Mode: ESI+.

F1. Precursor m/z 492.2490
102.1284=999 [C6H16N+]
104.1076=709 [C5H14NO+]
59.0613=481
88.1128=460 [C5H14N+]
86.0971=175 [C5H12N+]
184.0741=146
492.2492=141 [C21H44KNO7P+ precursor]
433.1769=139 [C18H35KO7P+ loss of C3H9N]
60.0817=97 [C3H10N+]
149.0238=29
92.0916=26
What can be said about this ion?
Probably LPC 13:0, C21H44NO7P, as [M+K]+. (p = 0.70). Retention time: 69 s.

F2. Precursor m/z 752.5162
89.0604=999 [C4H9O2+ (piece *CCOCCO)]
133.0863=497 [C6H13O3+ (piece *CCOCCOCCO)]
752.5170=434 [C38H74NO13+ precursor]
57.0708=347 [C4H9+ (piece *C(C)(C)C)]
277.2167=279 [C18H29O2+ (piece *CCOCCOc1ccc(C(C)(C)CC(C)(C)C)cc1)]
87.0448=262 [C4H7O2+]
233.1903=253 [C16H25O+ (piece *CCOc1ccc(C(C)(C)CC(C)(C)C)cc1)]
121.0652=237 [C8H9O+]
735.4903=186 [C38H71O13+ loss of NH3]
177.1128=147 [C8H17O4+ (piece *CCOCCOCCOCCO)]
147.0808=136 [C10H11O+]
165.0913=72 [C10H13O2+]
131.0706=70 [C6H11O3+]
175.0972=61 [C8H15O4+]
149.0963=56 [C10H13O+]
736.4907=55
321.2426=55
221.1384=43
Which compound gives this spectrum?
[M+NH4]+ of C38H70O13, probably CC(C)(C)CC(C)(C)c1ccc(OCCOCCOCCOCCOCCOCCOCCOCCOCCOCCOCCOCCO)cc1. Likely class: Benzene and substituted derivatives. (p = 0.74). Retention time: 70 s.
Ranked candidates for C38H70O13 [M+NH4]+: CC(C)(C)CC(C)(C)c1ccc(OCCOCCOCCOCCOCCOCCOCCOCCOCCOCCOCCOCCO)cc1: 74%; CCCCCCCCc1ccc(OCCOCCOCCOCCOCCOCCOCCOCCOCCOCCOCCOCCO)cc1: 4%; not listed: 22%

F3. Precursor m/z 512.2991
184.0738=999 [C5H15NO4P+]
86.0972=274 [C5H12N+]
512.2995=264 [C23H47NO9P+ precursor]
125.0002=99 [C2H6O4P+]
104.1076=70 [C5H14NO+]
139.0158=64 [C3H8O4P+]
60.0817=51 [C3H10N+]
198.0895=43 [C6H17NO4P+]
185.0773=28
454.2939=27
Identity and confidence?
A weak lead: PC 15:0;O, C23H46NO9P, [M+H]+. (p = 0.68). Retention time: 70 s.

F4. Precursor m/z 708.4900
89.0603=999 [C4H9O2+]
133.0862=515 [C6H13O3+]
708.4901=395 [C36H70NO12+ precursor]
277.2165=262
233.1902=250 [C16H25O+]
121.0651=246 [C8H9O+]
57.0708=240 [C4H9+]
87.0447=230 [C4H7O2+]
691.4638=211 [C36H67O12+ loss of NH3]
177.1126=159 [C8H17O4+]
147.0806=138 [C10H11O+]
165.0912=97 [C10H13O2+]
131.0706=71 [C6H11O3+]
149.0963=59 [C10H13O+]
321.2430=55 [C20H33O3+]
175.0969=51 [C8H15O4+]
93.0705=39
221.1384=37
What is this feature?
[M+NH4]+ of C36H66O12; best candidate, uncertain: Octoxynol-11, CC(C)(C)CC(C)(C)c1ccc(OCCOCCOCCOCCOCCOCCOCCOCCOCCOCCOCCO)cc1. (p = 0.64). Retention time: 70 s.
Ranked candidates for C36H66O12 [M+NH4]+: Octoxynol-11, CC(C)(C)CC(C)(C)c1ccc(OCCOCCOCCOCCOCCOCCOCCOCCOCCOCCOCCO)cc1: 64%; CCCCCCCCc1ccc(OCCOCCOCCOCCOCCOCCOCCOCCOCCOCCOCCO)cc1: 3%; not listed: 33%

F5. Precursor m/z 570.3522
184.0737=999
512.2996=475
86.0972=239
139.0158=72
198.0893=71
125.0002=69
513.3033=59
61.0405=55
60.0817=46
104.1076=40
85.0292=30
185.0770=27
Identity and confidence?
Small ions: 86.0972 C5H12N+. Tentative formulas, best first: C30H49N3NaO6+, score 0.09. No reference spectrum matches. Retention time: 70 s.

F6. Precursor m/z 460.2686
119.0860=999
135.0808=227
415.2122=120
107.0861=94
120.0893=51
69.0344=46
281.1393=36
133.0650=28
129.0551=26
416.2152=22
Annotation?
Losses from the precursor: C2H7N to 415.2122. Small ions: 135.0808 C9H11O+, 119.0860 C9H11+, 107.0861 C8H11+. Tentative formulas, best first: C26H38NO6+, score 0.28. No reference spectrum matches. Retention time: 73 s.

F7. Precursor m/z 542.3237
184.0738=999
104.1076=857 [C5H14NO+]
156.1386=594 [C9H18NO+]
456.2882=494
102.1284=399 [C6H16N+]
525.1801=373
542.3247=349 [C26H50NNaO7P+ precursor]
86.0972=328 [C5H12N+]
59.0613=203
88.1127=195 [C5H14N+]
125.0004=162
89.0606=140
57.0708=131 [C4H9+]
98.0970=130 [C6H12N+]
337.0251=115
60.0817=112 [C3H10N+]
147.1175=82 [C11H15+]
119.0855=67 [C9H11+]
What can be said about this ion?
Best ion formula, uncertain: C26H50NNaO7P+. Likely class: Glycerophospholipids. A better scan would help confirm this. (p = 0.89). Retention time: 73 s.

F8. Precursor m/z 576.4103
89.0604=999 [C4H9O2+]
133.0862=537 [C6H13O3+]
559.3853=430 [C30H55O9+ loss of NH3]
121.0652=357 [C8H9O+]
576.4117=325 [C30H58NO9+ precursor]
277.2165=304
57.0708=280 [C4H9+]
233.1902=275 [C16H25O+]
165.0912=174 [C10H13O2+]
177.1126=152 [C8H17O4+]
147.0806=146 [C10H11O+]
447.2595=144 [C22H39O9+]
87.0448=137 [C4H7O2+]
321.2429=62
560.3884=59
93.0705=55 [C7H9+]
209.1175=52 [C12H17O3+]
149.0963=51 [C10H13O+]
What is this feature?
[M+NH4]+ of C30H54O9; best candidate, uncertain: Anapoe-X-114, CC(C)(C)CC(C)(C)c1ccc(OCCOCCOCCOCCOCCOCCOCCOCCO)cc1. (p = 0.54). Retention time: 73 s.
Ranked candidates for C30H54O9 [M+NH4]+: Anapoe-X-114, CC(C)(C)CC(C)(C)c1ccc(OCCOCCOCCOCCOCCOCCOCCOCCO)cc1: 54%; CCCCCCCCc1ccc(OCCOCCOCCOCCOCCOCCOCCOCCO)cc1: 11%; not listed: 35%

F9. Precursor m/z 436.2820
436.2833=999 [C21H43NO6P+ precursor]
86.0972=676 [C5H12N+]
149.0237=257 [C8H5O3+]
163.0158=254 [C5H8O4P+]
125.0003=185 [C2H6O4P+]
377.2094=112 [C18H34O6P+ loss of C3H9N]
71.0864=101 [C5H11+]
71.0738=83
184.0736=74 [C5H15NO4P+]
57.0708=60 [C4H9+]
167.0346=43
95.0863=42 [C7H11+]
181.0263=41 [C5H10O5P+]
98.9849=27 [H4O4P+]
81.0706=26
85.1021=22
241.2170=21
87.1004=21
Identity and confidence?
Best ion formula, uncertain: C21H43NO6P+. The call may need more than this one scan. (p = 0.56). Retention time: 74 s.

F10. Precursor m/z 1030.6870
89.0604=999 [C4H9O2+ (piece *CCOCCO)]
1030.6901=976 [C51H100NO19+ precursor]
133.0863=510 [C6H13O3+ (piece *CCOCCOCCO)]
87.0448=423 [C4H7O2+]
247.2061=230 [C17H27O+ (piece *CCOc1ccc(CCCCCCCCC)cc1)]
291.2325=210 [C19H31O2+ (piece *CCOCCOc1ccc(CCCCCCCCC)cc1)]
1013.6642=206 [C51H97O19+ loss of NH3]
177.1126=196 [C8H17O4+ (piece *CCOCCOCCOCCO)]
85.1019=160 [C6H13+ (piece *CCCCCC)]
121.0652=143 [C8H9O+]
131.0706=125 [C6H11O3+]
147.0807=122 [C10H11O+]
175.0969=99 [C8H15O4+]
91.0550=88 [C7H7+ benzyl/tropylium]
149.0965=70 [C10H13O+]
335.2592=55 [C21H35O3+ (piece *CCOCCOCCOc1ccc(CCCCCCCCC)cc1)]
119.0861=52 [C9H11+]
1014.6651=49
Best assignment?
[M+NH4]+ of C51H96O19, probably CCCCCCCCCc1ccc(OCCOCCOCCOCCOCCOCCOCCOCCOCCOCCOCCOCCOCCOCCOCCOCCOCCOCCO)cc1. (p = 0.74). Retention time: 74 s.
Ranked candidates for C51H96O19 [M+NH4]+: CCCCCCCCCc1ccc(OCCOCCOCCOCCOCCOCCOCCOCCOCCOCCOCCOCCOCCOCCOCCOCCOCCOCCO)cc1: 74%; not listed: 26%

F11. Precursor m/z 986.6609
89.0604=999 [C4H9O2+]
986.6636=779 [C49H96NO18+ precursor]
133.0863=537 [C6H13O3+]
87.0448=384 [C4H7O2+]
71.0864=248 [C5H11+]
247.2060=239 [C17H27O+]
291.2323=201 [C19H31O2+]
177.1126=193 [C8H17O4+]
85.1019=178 [C6H13+]
969.6385=172 [C49H93O18+ loss of NH3]
121.0652=154 [C8H9O+]
147.0806=112 [C10H11O+]
131.0707=108 [C6H11O3+]
175.0970=94 [C8H15O4+]
91.0549=85 [C7H7+]
149.0963=64 [C10H13O+]
135.0807=50 [C9H11O+]
970.6390=48
Which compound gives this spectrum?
Tentatively CCCCCCCCCc1ccc(OCCOCCOCCOCCOCCOCCOCCOCCOCCOCCOCCOCCOCCOCCOCCOCCOCCO)cc1 or a related isomer (C49H92O18, [M+NH4]+). Likely class: Phenol ethers. (p = 0.52). Retention time: 74 s.
Ranked candidates for C49H92O18 [M+NH4]+: CCCCCCCCCc1ccc(OCCOCCOCCOCCOCCOCCOCCOCCOCCOCCOCCOCCOCCOCCOCCOCCOCCO)cc1: 37%; CCCCCCC(C)(C)c1ccc(OCCOCCOCCOCCOCCOCCOCCOCCOCCOCCOCCOCCOCCOCCOCCOCCOCCO)cc1: 8%; CCCCCC(C)(CC)c1ccc(OCCOCCOCCOCCOCCOCCOCCOCCOCCOCCOCCOCCOCCOCCOCCOCCOCCO)cc1: 7%; not listed: 48%

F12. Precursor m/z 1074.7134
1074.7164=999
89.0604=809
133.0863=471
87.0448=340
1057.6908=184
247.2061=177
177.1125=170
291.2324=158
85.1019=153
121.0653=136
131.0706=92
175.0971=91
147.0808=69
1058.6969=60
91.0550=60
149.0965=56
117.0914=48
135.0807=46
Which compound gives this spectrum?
Losses from the precursor: NH3 to 1057.6908. Small ions: 149.0965 C10H13O+, 135.0807 C9H11O+, 133.0863 C6H13O3+, 131.0706 C6H11O3+, 121.0653 C8H9O+, 117.0914 C6H13O2+, 91.0550 C7H7+, 89.0604 C4H9O2+, 87.0448 C4H7O2+, 85.1019 C6H13+. Possible markers: 133.0863 (polyethylene glycol unit), 89.0604 (polyethylene glycol unit). No formula scored well. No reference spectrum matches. Retention time: 74 s.

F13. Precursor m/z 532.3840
89.0604=999
515.3590=616 [C28H51O8+ loss of NH3]
133.0863=521
121.0652=457 [C8H9O+]
277.2166=286 [C18H29O2+ (piece *CCOCCOc1ccc(C(C)(C)CC(C)(C)C)cc1)]
403.2332=283 [C20H35O8+ (piece *c1ccc(OCCOCCOCCOCCOCCOCCOCCO)cc1)]
532.3855=277 [C28H54NO8+ precursor]
57.0708=260 [C4H9+ (piece *C(C)(C)C)]
233.1903=259 [C16H25O+ (piece *CCOc1ccc(C(C)(C)CC(C)(C)C)cc1)]
165.0913=227 [C10H13O2+]
147.0807=148 [C10H11O+]
177.1127=142
87.0448=104 [C4H7O2+]
516.3622=89
209.1175=80 [C12H17O3+]
321.2430=79
93.0705=73 [C7H9+]
149.0963=47 [C10H13O+]
What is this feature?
[M+NH4]+ of C28H50O8, probably CC(C)(C)CC(C)(C)c1ccc(OCCOCCOCCOCCOCCOCCOCCO)cc1. (p = 0.75). Retention time: 75 s.
Ranked candidates for C28H50O8 [M+NH4]+: CC(C)(C)CC(C)(C)c1ccc(OCCOCCOCCOCCOCCOCCOCCO)cc1: 75%; not listed: 25%

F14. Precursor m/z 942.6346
89.0604=999 [C4H9O2+]
942.6376=622 [C47H92NO17+ precursor]
133.0863=541 [C6H13O3+]
87.0448=356 [C4H7O2+]
71.0864=309 [C5H11+]
247.2060=229 [C17H27O+]
85.1020=189 [C6H13+]
291.2324=189 [C19H31O2+]
177.1125=186 [C8H17O4+]
121.0652=181 [C8H9O+]
925.6096=152
131.0707=128 [C6H11O3+]
147.0806=95 [C10H11O+]
175.0966=92 [C8H15O4+]
91.0550=78 [C7H7+]
149.0963=68 [C10H13O+]
135.0806=54 [C9H11O+]
335.2594=47 [C21H35O3+]
Best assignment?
Tentatively CCCCCCCCCc1ccc(OCCOCCOCCOCCOCCOCCOCCOCCOCCOCCOCCOCCOCCOCCOCCOCCO)cc1 or a related isomer (C47H88O17, [M+NH4]+). (p = 0.52). Retention time: 75 s.
Ranked candidates for C47H88O17 [M+NH4]+: CCCCCCCCCc1ccc(OCCOCCOCCOCCOCCOCCOCCOCCOCCOCCOCCOCCOCCOCCOCCOCCO)cc1: 37%; CCCCCCC(C)(C)c1ccc(OCCOCCOCCOCCOCCOCCOCCOCCOCCOCCOCCOCCOCCOCCOCCOCCO)cc1: 7%; CCCCCC(C)(CC)c1ccc(OCCOCCOCCOCCOCCOCCOCCOCCOCCOCCOCCOCCOCCOCCOCCOCCO)cc1: 6%; CCCC(C)(CC(C)C)c1ccc(OCCOCCOCCOCCOCCOCCOCCOCCOCCOCCOCCOCCOCCOCCOCCOCCO)cc1: 6%; not listed: 44%

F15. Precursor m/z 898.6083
89.0604=999 [C4H9O2+]
133.0863=554 [C6H13O3+]
898.6113=450 [C45H88NO16+ precursor]
87.0448=325 [C4H7O2+]
71.0864=302 [C5H11+]
291.2325=205 [C19H31O2+]
247.2058=188
177.1125=184 [C8H17O4+]
85.1019=151 [C6H13+]
881.5847=145 [C45H85O16+ loss of NH3]
121.0652=145 [C8H9O+]
147.0807=102 [C10H11O+]
131.0707=93 [C6H11O3+]
175.0970=79 [C8H15O4+]
135.0808=65 [C9H11O+]
149.0963=62 [C10H13O+]
91.0548=59 [C7H7+]
163.1120=49 [C11H15O+]
Best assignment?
Tentatively CCCCCCCCCc1ccc(OCCOCCOCCOCCOCCOCCOCCOCCOCCOCCOCCOCCOCCOCCOCCO)cc1 or a related isomer (C45H84O16, [M+NH4]+). (p = 0.52). Retention time: 75 s.
Ranked candidates for C45H84O16 [M+NH4]+: CCCCCCCCCc1ccc(OCCOCCOCCOCCOCCOCCOCCOCCOCCOCCOCCOCCOCCOCCOCCO)cc1: 39%; CCC(C)CCC(CC)c1ccc(OCCOCCOCCOCCOCCOCCOCCOCCOCCOCCOCCOCCOCCOCCOCCO)cc1: 4%; not listed: 57%

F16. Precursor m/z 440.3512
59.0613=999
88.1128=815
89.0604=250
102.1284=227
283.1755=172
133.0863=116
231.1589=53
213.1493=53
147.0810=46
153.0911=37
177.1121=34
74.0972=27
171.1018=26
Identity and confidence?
Small ions: 133.0863 C6H13O3+, 102.1284 C6H16N+, 89.0604 C4H9O2+, 88.1128 C5H14N+. Possible markers: 89.0604 (polyethylene glycol unit). No formula scored well. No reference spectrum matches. Retention time: 76 s.

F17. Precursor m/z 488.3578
89.0604=999
471.3324=660 [C26H47O7+ loss of NH3]
121.0652=603 [C8H9O+]
359.2068=547
133.0862=486
165.0912=321 [C10H13O2+]
57.0708=282 [C4H9+ (piece *C(C)(C)C)]
277.2166=259
233.1903=229 [C16H25O+ (piece *CCOc1ccc(C(C)(C)CC(C)(C)C)cc1)]
133.0652=179 [C9H9O+]
488.3591=146 [C26H50NO7+ precursor]
147.0806=145 [C10H11O+]
177.1127=137
472.3362=115
209.1176=92 [C12H17O3+]
93.0705=90 [C7H9+]
87.0448=70 [C4H7O2+]
360.2100=62
Which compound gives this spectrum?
[M+NH4]+ of C26H46O7, probably CC(C)(C)CC(C)(C)c1ccc(OCCOCCOCCOCCOCCOCCO)cc1. (p = 0.78). Retention time: 76 s.
Ranked candidates for C26H46O7 [M+NH4]+: CC(C)(C)CC(C)(C)c1ccc(OCCOCCOCCOCCOCCOCCO)cc1: 78%; not listed: 22%

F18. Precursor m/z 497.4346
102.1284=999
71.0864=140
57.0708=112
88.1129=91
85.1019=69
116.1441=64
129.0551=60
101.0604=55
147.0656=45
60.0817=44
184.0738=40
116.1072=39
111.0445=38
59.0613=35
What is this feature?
Small ions: 129.0551 C6H9O3+, 116.1441 C7H18N+, 102.1284 C6H16N+, 101.0604 C5H9O2+, 88.1129 C5H14N+, 85.1019 C6H13+, 71.0864 C5H11+. No formula scored well. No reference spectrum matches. Retention time: 77 s.

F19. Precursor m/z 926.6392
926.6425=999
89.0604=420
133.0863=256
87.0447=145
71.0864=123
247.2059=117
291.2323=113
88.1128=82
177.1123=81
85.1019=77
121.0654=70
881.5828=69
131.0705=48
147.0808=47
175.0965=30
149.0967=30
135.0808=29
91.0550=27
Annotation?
Losses from the precursor: C2H7N to 881.5828. Small ions: 149.0967 C10H13O+, 135.0808 C9H11O+, 133.0863 C6H13O3+, 131.0705 C6H11O3+, 121.0654 C8H9O+, 91.0550 C7H7+, 89.0604 C4H9O2+, 88.1128 C5H14N+, 87.0447 C4H7O2+, 85.1019 C6H13+, 71.0864 C5H11+. Possible markers: 133.0863 (polyethylene glycol unit), 89.0604 (polyethylene glycol unit). No formula scored well. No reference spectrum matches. Retention time: 77 s.

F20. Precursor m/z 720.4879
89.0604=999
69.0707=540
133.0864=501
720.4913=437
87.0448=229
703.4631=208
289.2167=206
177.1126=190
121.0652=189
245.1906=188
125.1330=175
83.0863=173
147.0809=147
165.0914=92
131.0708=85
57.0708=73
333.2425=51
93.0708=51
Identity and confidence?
Losses from the precursor: NH3 to 703.4631. Small ions: 133.0864 C6H13O3+, 131.0708 C6H11O3+, 125.1330 C9H17+, 121.0652 C8H9O+, 93.0708 C7H9+, 89.0604 C4H9O2+, 87.0448 C4H7O2+, 83.0863 C6H11+, 69.0707 C5H9+. Possible markers: 133.0864 (polyethylene glycol unit), 89.0604 (polyethylene glycol unit). Tentative formulas, best first: C35H71NNaO12+, score 0.22. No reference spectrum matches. Retention time: 77 s.

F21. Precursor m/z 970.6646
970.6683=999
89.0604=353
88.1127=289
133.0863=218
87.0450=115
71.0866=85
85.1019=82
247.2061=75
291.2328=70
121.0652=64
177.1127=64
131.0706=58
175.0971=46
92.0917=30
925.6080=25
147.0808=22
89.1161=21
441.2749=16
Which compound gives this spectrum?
Small ions: 133.0863 C6H13O3+, 131.0706 C6H11O3+, 121.0652 C8H9O+, 89.0604 C4H9O2+, 88.1127 C5H14N+, 87.0450 C4H7O2+, 85.1019 C6H13+. Possible markers: 133.0863 (polyethylene glycol unit), 89.0604 (polyethylene glycol unit). No formula scored well. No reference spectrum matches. Retention time: 78 s.

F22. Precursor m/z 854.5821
89.0604=999 [C4H9O2+]
133.0863=550 [C6H13O3+]
87.0448=357 [C4H7O2+]
71.0864=350 [C5H11+]
854.5850=336 [C43H84NO15+ precursor]
291.2324=218 [C19H31O2+]
177.1129=202 [C8H17O4+]
247.2060=198 [C17H27O+]
85.1019=194 [C6H13+]
121.0652=154 [C8H9O+]
147.0807=117 [C10H11O+]
837.5619=115 [C43H81O15+ loss of NH3]
175.0967=111 [C8H15O4+]
131.0707=96 [C6H11O3+]
335.2580=78
91.0548=65 [C7H7+]
149.0966=58 [C10H13O+]
135.0808=52 [C9H11O+]
What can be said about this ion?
Tentatively CCCCCCCCCc1ccc(OCCOCCOCCOCCOCCOCCOCCOCCOCCOCCOCCOCCOCCOCCO)cc1 or a related isomer (C43H80O15, [M+NH4]+). (p = 0.52). Retention time: 78 s.
Ranked candidates for C43H80O15 [M+NH4]+: CCCCCCCCCc1ccc(OCCOCCOCCOCCOCCOCCOCCOCCOCCOCCOCCOCCOCCOCCO)cc1: 33%; CCC(C)CCC(CC)c1ccc(OCCOCCOCCOCCOCCOCCOCCOCCOCCOCCOCCOCCOCCOCCO)cc1: 6%; CCCCCCC(C)(C)c1ccc(OCCOCCOCCOCCOCCOCCOCCOCCOCCOCCOCCOCCOCCOCCO)cc1: 4%; not listed: 57%

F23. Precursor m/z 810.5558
89.0604=999 [C4H9O2+]
133.0863=545 [C6H13O3+]
71.0864=388 [C5H11+]
810.5591=314 [C41H80NO14+ precursor]
87.0448=298 [C4H7O2+]
247.2060=228 [C17H27O+]
291.2324=199 [C19H31O2+]
177.1128=191 [C8H17O4+]
85.1019=186 [C6H13+]
121.0653=185 [C8H9O+]
793.5336=144 [C41H77O14+ loss of NH3]
57.0708=123 [C4H9+]
147.0807=101 [C10H11O+]
131.0707=95 [C6H11O3+]
175.0971=76 [C8H15O4+]
149.0967=69 [C10H13O+]
335.2583=69
91.0547=68 [C7H7+]
Which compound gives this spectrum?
Tentatively CCCCCCCCCc1ccc(OCCOCCOCCOCCOCCOCCOCCOCCOCCOCCOCCOCCOCCO)cc1 or a related isomer (C41H76O14, [M+NH4]+). (p = 0.52). Retention time: 78 s.
Ranked candidates for C41H76O14 [M+NH4]+: CCCCCCCCCc1ccc(OCCOCCOCCOCCOCCOCCOCCOCCOCCOCCOCCOCCOCCO)cc1: 23%; CCCCCCC(C)(C)c1ccc(OCCOCCOCCOCCOCCOCCOCCOCCOCCOCCOCCOCCOCCO)cc1: 5%; CCC(C)CCC(CC)c1ccc(OCCOCCOCCOCCOCCOCCOCCOCCOCCOCCOCCOCCOCCO)cc1: 5%; CCCCCC(C)(CC)c1ccc(OCCOCCOCCOCCOCCOCCOCCOCCOCCOCCOCCOCCOCCO)cc1: 3%; not listed: 64%

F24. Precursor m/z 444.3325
315.1807=999 [C16H27O6+ (piece *c1ccc(OCCOCCOCCOCCOCCO)cc1)]
427.3061=721 [C24H43O6+ loss of NH3]
89.0604=702
121.0652=667 [C8H9O+]
133.0863=375
57.0708=340 [C4H9+ (piece *C(C)(C)C)]
165.0913=304 [C10H13O2+]
233.1908=154 [C16H25O+ (piece *CCOc1ccc(C(C)(C)CC(C)(C)C)cc1)]
277.2165=135
428.3088=120
209.1172=115
316.1842=111
93.0705=94 [C7H9+]
147.0807=91 [C10H11O+]
444.3336=77 [C24H46NO6+ precursor]
177.1121=63
227.1279=29
What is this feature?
[M+NH4]+ of C24H42O6, probably CC(C)(C)CC(C)(C)c1ccc(OCCOCCOCCOCCOCCO)cc1. Likely class: Benzene and substituted derivatives. (p = 0.77). Retention time: 78 s.
Ranked candidates for C24H42O6 [M+NH4]+: CC(C)(C)CC(C)(C)c1ccc(OCCOCCOCCOCCOCCO)cc1: 77%; not listed: 23%

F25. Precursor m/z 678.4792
89.0604=999 [C4H9O2+]
133.0863=510 [C6H13O3+]
678.4796=424 [C35H68NO11+ precursor]
71.0863=378 [C5H11+]
661.4535=301 [C35H65O11+ loss of NH3]
291.2323=236 [C19H31O2+]
247.2060=231 [C17H27O+]
121.0652=216 [C8H9O+]
87.0448=174 [C4H7O2+]
177.1125=160 [C8H17O4+]
147.0807=132 [C10H11O+]
57.0708=129 [C4H9+]
165.0913=105 [C10H13O2+]
335.2589=63 [C21H35O3+]
131.0706=58 [C6H11O3+]
175.0971=55 [C8H15O4+]
149.0965=53 [C10H13O+]
135.0808=51 [C9H11O+]
Which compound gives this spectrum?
Tentatively CC(C)CCCCCCc1ccc(OCCOCCOCCOCCOCCOCCOCCOCCOCCOCCO)cc1 or a related isomer (C35H64O11, [M+NH4]+). Likely class: Phenol ethers. (p = 0.52). Retention time: 79 s.
Ranked candidates for C35H64O11 [M+NH4]+: CCCCCCCCCc1ccc(OCCOCCOCCOCCOCCOCCOCCOCCOCCOCCO)cc1: 29%; CCCCCCC(C)(C)c1ccc(OCCOCCOCCOCCOCCOCCOCCOCCOCCOCCO)cc1: 14%; CC(C)C(C)CC(C)(C)c1ccc(OCCOCCOCCOCCOCCOCCOCCOCCOCCOCCO)cc1: 6%; CC(C)CCCCCCc1ccc(OCCOCCOCCOCCOCCOCCOCCOCCOCCOCCO)cc1: 3%; not listed: 48%

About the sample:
Organism or sample type: Homo sapiens
Method: positive mode (ESI+)
Extract: chloroform/methanol (2:1)
Material: plasma
Project: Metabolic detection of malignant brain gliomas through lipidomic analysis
